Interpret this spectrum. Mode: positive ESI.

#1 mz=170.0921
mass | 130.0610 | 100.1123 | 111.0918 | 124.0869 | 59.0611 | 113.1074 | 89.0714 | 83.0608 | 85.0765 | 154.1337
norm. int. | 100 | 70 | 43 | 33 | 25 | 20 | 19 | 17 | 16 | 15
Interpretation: Ion C7H12N3O2+, likely [M+H]+ of C7H11N3O2; structure open. (p = 0.83). Eluted at 493 s.
Assigned peaks: 130.0610: C4H8N3O2+ (C3H4 lost); 124.0869: C6H10N3+ (CH2O2 lost); 111.0918: C6H11N2+ (CHNO2 lost); 89.0714: C3H9N2O+ (C4H3NO lost); 85.0765: C4H9N2+ (C3H3NO2 lost); 83.0608: C4H7N2+ (C3H5NO2 lost); 59.0611: C2H7N2+

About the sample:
Acquired on: Q Exactive
Sample metadata: run type: pooled QC
Data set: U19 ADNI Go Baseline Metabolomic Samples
